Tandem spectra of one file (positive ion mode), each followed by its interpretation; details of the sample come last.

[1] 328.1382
70.0656|436 (C4H8N+)
87.0442|267 (C4H7O2+)
97.0286|196 (C5H5O2+)
98.0602|202 (C5H8NO+)
116.0708|183 (C5H10NO2+)
118.0867|242 (C5H12NO2+)
120.0810|519 (C8H10N+)
132.0809|512 (C9H10N+)
166.0863|538 (C9H12NO2+)
173.0121|441
178.0863|270 (C10H12NO2+)
191.0228|388
264.1221|406
270.1335|307 (C13H20NO5+ loss of C2H2O2)
292.1180|757 (C15H18NO5+ loss of 2 H2O)
310.1283|999 (C15H20NO6+ loss of H2O)
311.1248|308
328.1390|510 (precursor)
Result: Ion C15H22NO7+, likely [M+H]+ of C15H21NO7; structure open. Confidence 0.81. RT 27 s.
Possible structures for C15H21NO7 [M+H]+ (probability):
  O=CC(NC(Cc1ccccc1)C(=O)O)C(O)C(O)C(O)CO: 0.15
  not listed: 0.85

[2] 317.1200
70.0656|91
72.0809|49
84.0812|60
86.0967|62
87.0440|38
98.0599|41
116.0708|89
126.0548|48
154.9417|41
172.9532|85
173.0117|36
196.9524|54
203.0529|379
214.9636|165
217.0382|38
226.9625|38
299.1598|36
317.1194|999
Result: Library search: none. No confident formula. Small ions: 116.0708 C5H10NO2+, 98.0599 C5H8NO+, 87.0440 C4H7O2+, 86.0967 C5H12N+, 84.0812 C5H10N+, 72.0809 C4H10N+, 70.0656 C4H8N+. Commonly read as 86.0967 (leucine or isoleucine immonium), 84.0812 (lysine or pipecolate immonium), 70.0656 (proline immonium), though other structures fit. RT 24 s.

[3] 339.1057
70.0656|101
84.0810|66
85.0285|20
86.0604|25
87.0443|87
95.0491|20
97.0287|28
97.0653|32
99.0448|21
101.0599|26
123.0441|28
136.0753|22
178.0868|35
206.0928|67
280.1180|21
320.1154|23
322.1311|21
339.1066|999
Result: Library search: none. No confident formula. Small ions: 123.0441 C7H7O2+, 101.0599 C5H9O2+, 99.0448 C5H7O2+, 97.0653 C6H9O+, 97.0287 C5H5O2+, 95.0491 C6H7O+, 87.0443 C4H7O2+, 86.0604 C4H8NO+, 85.0285 C4H5O2+, 84.0810 C5H10N+, 70.0656 C4H8N+. Commonly read as 84.0810 (lysine or pipecolate immonium), 70.0656 (proline immonium), though other structures fit. RT 29 s.

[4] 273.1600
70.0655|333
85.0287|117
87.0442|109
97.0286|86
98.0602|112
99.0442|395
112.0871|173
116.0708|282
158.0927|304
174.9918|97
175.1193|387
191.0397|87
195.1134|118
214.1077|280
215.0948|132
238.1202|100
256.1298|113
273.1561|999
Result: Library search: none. No confident formula. Neutral losses: C6H6 to 195.1134. Small ions: 116.0708 C5H10NO2+, 112.0871 C5H10N3+, 99.0442 C5H7O2+, 98.0602 C5H8NO+, 97.0286 C5H5O2+, 87.0442 C4H7O2+, 85.0287 C4H5O2+, 70.0655 C4H8N+. Commonly read as 70.0655 (proline immonium), though other structures fit. RT 22 s.

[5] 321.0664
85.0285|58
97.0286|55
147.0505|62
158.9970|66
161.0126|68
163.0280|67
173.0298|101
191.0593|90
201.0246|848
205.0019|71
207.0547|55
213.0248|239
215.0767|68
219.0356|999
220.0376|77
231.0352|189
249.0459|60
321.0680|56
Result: Reads as metal adduct ion. Confidence 0.57. RT 21 s.

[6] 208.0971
55.0549|59 (C4H7+)
87.0443|108 (C4H7O2+)
101.0598|95 (C5H9O2+)
108.0445|64 (C6H6NO+)
108.0810|130 (C7H10N+)
122.0601|66 (C7H8NO+ loss of C4H6O2)
124.0396|154 (C6H6NO2+ loss of C5H8O)
147.0442|82 (C9H7O2+ loss of C2H7NO)
149.0598|124 (C9H9O2+ loss of C2H5NO)
150.0918|77 (C9H12NO+ loss of C2H2O2)
161.0598|87 (C10H9O2+ loss of CH5NO)
162.0914|274 (C10H12NO+ loss of CH2O2)
177.0549|282 (C10H9O3+ loss of CH5N)
184.9536|162
190.0863|137 (C11H12NO2+ loss of H2O)
190.1225|67
202.9639|90
208.0972|999 (precursor)
Result: Ion C11H14NO3+, likely [M+H]+ of C11H13NO3; structure open. Confidence 0.77. RT 26 s.

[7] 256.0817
70.0655|186 (C4H8N+)
85.0286|462 (C4H5O2+)
87.0442|275 (C4H7O2+)
98.0601|137 (C5H8NO+)
99.0442|110 (C5H7O2+)
124.0762|202 (C7H10NO+)
126.0552|999 (C6H8NO2+)
131.0557|167
153.0545|141 (C8H9O3+)
170.0451|247 (C7H8NO4+ loss of C4H6O2)
173.0127|309
175.0454|155
191.0232|239
196.0957|135
198.1126|188
238.0711|197 (C11H12NO5+ loss of H2O)
238.1094|149
256.0818|873 (precursor)
Result: Tentatively Diroximel, COC(=O)C=CC(=O)OCCN1C(=O)CCC1=O (C11H13NO6, [M+H]+). Confidence 0.58. RT 25 s.
Possible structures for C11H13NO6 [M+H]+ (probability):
  Diroximel, COC(=O)C=CC(=O)OCCN1C(=O)CCC1=O: 0.58
  COC(=O)C=CC(=O)OCC1NC(=O)CCC1=O: 0.06
  2-(3-hydroxy-2-methyl-4-oxo-1-pyridinyl)pentanedioic acid, Cc1c(O)c(=O)ccn1C(CCC(=O)O)C(=O)O: 0.05
  not listed: 0.31

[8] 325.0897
70.0655|49
84.0809|30
85.0286|88 (C4H5O2+)
87.0442|48 (C4H7O2+)
97.0284|29
99.0441|32
101.0598|39
104.1071|129
123.0441|28
127.0391|28
150.0664|57
184.0737|164 (C9H12O4+•)
192.0769|999
193.0810|186
265.1542|46
289.1182|87
307.1290|52
325.0901|509 (precursor)
Result: Best ion formula, uncertain: C13H18NaO8+. Confidence 0.85. RT 27 s.

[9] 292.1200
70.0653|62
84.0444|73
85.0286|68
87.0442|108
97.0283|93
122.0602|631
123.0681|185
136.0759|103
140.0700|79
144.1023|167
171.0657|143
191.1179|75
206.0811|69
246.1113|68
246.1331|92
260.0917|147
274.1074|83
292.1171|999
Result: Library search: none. No confident formula. Small ions: 144.1023 C7H14NO2+, 136.0759 C8H10NO+, 122.0602 C7H8NO+, 87.0442 C4H7O2+, 85.0286 C4H5O2+, 84.0444 C4H6NO+, 70.0653 C4H8N+. Commonly read as 136.0759 (tyrosine immonium), though other structures fit. RT 28 s.

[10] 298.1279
70.0655|309 (C4H8N+)
84.0811|136 (C5H10N+)
87.0442|239 (C4H7O2+)
112.0872|138
120.0809|220 (C8H10N+)
122.0712|179
132.0811|163 (C9H10N+)
152.0568|107
166.0866|113 (C9H12NO2+)
173.0122|215
174.0916|140 (C11H12NO+)
179.0813|123
191.0228|111
234.1133|353 (C13H16NO3+ loss of CH2O2 + H2O)
240.1228|103 (C12H18NO4+ loss of C2H2O2)
262.1075|203 (C14H16NO4+ loss of 2 H2O)
280.1190|505 (C14H18NO5+ loss of H2O)
298.1298|999 (precursor)
Result: Best ion formula, uncertain: C14H20NO6+. Confidence 0.83. RT 29 s.

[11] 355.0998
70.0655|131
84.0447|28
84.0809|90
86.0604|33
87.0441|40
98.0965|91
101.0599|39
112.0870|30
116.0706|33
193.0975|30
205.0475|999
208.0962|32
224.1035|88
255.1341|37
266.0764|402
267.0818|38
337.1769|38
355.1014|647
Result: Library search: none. No confident formula. Small ions: 98.0965 C6H12N+, 84.0809 C5H10N+, 70.0655 C4H8N+. RT 30 s.

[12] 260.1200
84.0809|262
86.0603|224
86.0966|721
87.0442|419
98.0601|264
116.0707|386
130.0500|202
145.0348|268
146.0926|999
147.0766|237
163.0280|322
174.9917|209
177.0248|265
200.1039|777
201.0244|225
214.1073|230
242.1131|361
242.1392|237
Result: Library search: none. No confident formula. Small ions: 147.0766 C5H11N2O3+, 146.0926 C5H12N3O2+, 116.0707 C5H10NO2+, 87.0442 C4H7O2+, 86.0603 C4H8NO+. RT 21 s.

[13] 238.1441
55.0548|85 (C4H7+)
70.0655|50 (C4H8N+)
83.0493|40 (C5H7O+)
87.0443|147 (C4H7O2+)
98.0601|46 (C5H8NO+)
101.0599|118 (C5H9O2+)
116.0707|87 (C5H10NO2+)
120.0808|107 (C8H10N+)
134.0964|43 (C9H12N+)
138.0553|54 (C7H8NO2+)
138.0915|236 (C8H12NO+)
152.0709|161 (C8H10NO2+ loss of C5H10O)
178.0857|66 (C10H12NO2+ loss of C3H8O)
192.0658|63
192.1024|230 (C11H14NO2+ loss of C2H6O)
220.0968|124
220.1303|40
238.1444|999 (precursor)
Result: Ion C13H20NO3+, likely [M+H]+ of C13H19NO3; structure open. Confidence 0.79. RT 29 s.
Possible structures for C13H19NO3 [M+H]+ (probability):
  7-Angelylretronecine, CC=C(C)C(=O)OC1CCN2CC=C(CO)C12: 0.28
  CC=C(C)C(=O)OCC1=CCC2CCC(O)N12: 0.06
  CC=C(C)C(=O)OCC1=CCN2CC(O)CC12: 0.04
  not listed: 0.62

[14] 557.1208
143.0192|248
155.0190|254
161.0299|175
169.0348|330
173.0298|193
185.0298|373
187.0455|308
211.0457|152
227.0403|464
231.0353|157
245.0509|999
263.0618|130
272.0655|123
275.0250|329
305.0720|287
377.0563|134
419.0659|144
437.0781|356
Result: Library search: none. Candidate ion formulas, none certain: C17H25N4O17+ (score 0.28, explains 96%); C29H21N2O10+ (score 0.09, explains 96%). Neutral losses: C6H12O6 to 377.0563. RT 20 s.

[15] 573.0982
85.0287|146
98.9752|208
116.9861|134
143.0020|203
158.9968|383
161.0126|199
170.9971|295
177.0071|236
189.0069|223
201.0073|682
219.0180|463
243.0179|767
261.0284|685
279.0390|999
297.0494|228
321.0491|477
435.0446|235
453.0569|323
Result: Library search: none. No confident formula. Small ions: 85.0287 C4H5O2+. RT 21 s.

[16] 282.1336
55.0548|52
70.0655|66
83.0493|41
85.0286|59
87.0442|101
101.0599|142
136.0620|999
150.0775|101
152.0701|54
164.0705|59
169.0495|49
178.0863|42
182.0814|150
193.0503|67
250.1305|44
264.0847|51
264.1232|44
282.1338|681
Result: Best ion formula, uncertain: C14H20NO5+. The call may need more than this one scan. RT 24 s.

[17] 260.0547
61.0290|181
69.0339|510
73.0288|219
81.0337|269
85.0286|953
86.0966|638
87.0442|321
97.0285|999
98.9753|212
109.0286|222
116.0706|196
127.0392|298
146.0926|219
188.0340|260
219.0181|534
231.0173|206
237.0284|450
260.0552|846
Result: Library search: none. No confident formula. Small ions: 127.0392 C6H7O3+, 116.0706 C5H10NO2+, 109.0286 C6H5O2+, 97.0285 C5H5O2+, 87.0442 C4H7O2+, 85.0286 C4H5O2+, 81.0337 C5H5O+, 73.0288 C3H5O2+, 69.0339 C4H5O+, 61.0290 C2H5O2+. RT 23 s.

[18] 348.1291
72.0808|40 (C4H10N+)
85.0283|41 (C4H5O2+)
86.0968|64 (C5H12N+)
130.0859|41 (C6H12NO2+)
173.0126|61
173.1280|43
176.0823|56 (C9H10N3O+)
187.1446|58
188.0814|66 (C10H10N3O+)
189.0069|63
191.0221|41
203.0926|62
214.0606|55 (C11H8N3O2+)
216.0885|999 (C10H10N5O+)
259.0819|48 (C12H11N4O3+ loss of C3H7NO2)
277.0916|44
303.1087|262 (C14H15N4O4+ loss of CH3NO)
348.1305|458 (precursor)
Result: [M+H]+ of C15H17N5O5; a weak lead is Kinetin Riboside, OCC1OC(n2cnc3c(NCc4ccco4)ncnc32)C(O)C1O or something close to it. Confidence 0.70. RT 25 s.
Possible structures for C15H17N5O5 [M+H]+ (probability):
  Kinetin Riboside, OCC1OC(n2cnc3c(NCc4ccco4)ncnc32)C(O)C1O: 0.28
  not listed: 0.72

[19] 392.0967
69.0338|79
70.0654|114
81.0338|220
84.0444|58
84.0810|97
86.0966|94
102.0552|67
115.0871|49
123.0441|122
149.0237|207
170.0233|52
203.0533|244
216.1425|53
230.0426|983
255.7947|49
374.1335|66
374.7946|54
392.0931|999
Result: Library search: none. No confident formula. Small ions: 123.0441 C7H7O2+, 102.0552 C4H8NO2+, 86.0966 C5H12N+, 84.0810 C5H10N+, 84.0444 C4H6NO+, 81.0338 C5H5O+, 70.0654 C4H8N+, 69.0338 C4H5O+. RT 30 s.

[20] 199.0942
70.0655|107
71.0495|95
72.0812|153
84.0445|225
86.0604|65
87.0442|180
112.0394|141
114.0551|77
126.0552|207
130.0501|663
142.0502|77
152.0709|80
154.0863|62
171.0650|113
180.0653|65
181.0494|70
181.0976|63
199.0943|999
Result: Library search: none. No confident formula. Small ions: 154.0863 C8H12NO2+, 152.0709 C8H10NO2+, 142.0502 C6H8NO3+, 130.0501 C5H8NO3+, 126.0552 C6H8NO2+, 87.0442 C4H7O2+, 71.0495 C4H7O+, 70.0655 C4H8N+. Commonly read as 70.0655 (proline immonium), though other structures fit. RT 27 s.

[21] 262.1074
84.0810|37 (C5H10N+)
86.0966|241
87.0443|31 (C4H7O2+)
97.0648|82 (C6H9O+)
99.0442|33 (C5H7O2+)
104.1071|120
141.0909|80 (C8H13O2+)
144.1020|63
148.0607|41 (C5H10NO4+)
158.0601|68 (C10H8NO+)
173.0120|30
188.0707|54 (C11H10NO2+ loss of C3H6O2)
190.0507|33 (C10H8NO3+ loss of C4H8O)
202.0858|29 (C12H12NO2+ loss of C2H4O2)
216.1230|85
230.0812|94 (C13H12NO3+ loss of CH4O)
244.0970|30 (C14H14NO3+ loss of H2O)
262.1071|999 (precursor)
Result: Composition C14H16NO4+; not identified further. Confidence 0.99. RT 26 s.

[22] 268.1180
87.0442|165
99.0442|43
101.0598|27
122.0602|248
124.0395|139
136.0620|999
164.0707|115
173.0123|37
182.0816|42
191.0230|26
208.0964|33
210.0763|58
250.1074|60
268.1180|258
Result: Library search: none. No confident formula. Neutral losses: C6H10O4 to 122.0602. Small ions: 136.0620 C5H6N5+, 124.0395 C6H6NO2+, 122.0602 C7H8NO+, 87.0442 C4H7O2+. Commonly read as 136.0620 (protonated adenine), though other structures fit. RT 25 s.

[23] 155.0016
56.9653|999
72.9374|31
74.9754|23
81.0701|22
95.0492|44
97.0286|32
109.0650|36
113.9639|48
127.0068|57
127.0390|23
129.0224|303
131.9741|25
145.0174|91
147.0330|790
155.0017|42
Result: Probably not a sample metabolite as such: calcium adduct ion, CaC5H7O3+. Confidence 0.52. RT 26 s.

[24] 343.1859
55.0548|25 (C4H7+)
70.0656|140 (C4H8N+)
72.0812|32 (C4H10N+)
84.0811|71 (C5H10N+)
86.0967|28 (C5H12N+)
87.0443|24 (C4H7O2+)
101.0599|30 (C5H9O2+)
112.0870|49
116.0708|80 (C5H10NO2+)
125.0710|55 (C6H9N2O+)
130.0869|24 (C6H12NO2+)
140.0714|32 (C7H10NO2+)
181.0497|27 (C9H9O4+)
208.0970|24 (C11H14NO3+)
211.1451|26 (C11H19N2O2+)
225.1236|23 (C11H17N2O3+)
243.1352|69 (C11H19N2O4+)
343.1888|999 (precursor)
Result: Best ion formula, uncertain: C16H27N2O6+. Confidence 0.59. RT 30 s.

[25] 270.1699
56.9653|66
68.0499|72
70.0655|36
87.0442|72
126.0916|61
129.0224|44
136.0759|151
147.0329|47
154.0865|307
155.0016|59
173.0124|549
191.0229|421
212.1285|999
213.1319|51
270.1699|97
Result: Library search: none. No confident formula. Small ions: 154.0865 C8H12NO2+, 136.0759 C8H10NO+, 126.0916 C7H12NO+, 87.0442 C4H7O2+, 68.0499 C4H6N+. Commonly read as 136.0759 (tyrosine immonium), though other structures fit. RT 27 s.

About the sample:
Source: Homo sapiens
Acquired on: Q Exactive
Study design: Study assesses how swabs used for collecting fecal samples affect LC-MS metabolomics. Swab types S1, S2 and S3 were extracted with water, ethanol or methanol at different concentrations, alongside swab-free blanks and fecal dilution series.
Sample: material: feces; swab type: S2; method: C18 RP-UHPLC Q Exactive positive; extract: 50% ethanol
Title: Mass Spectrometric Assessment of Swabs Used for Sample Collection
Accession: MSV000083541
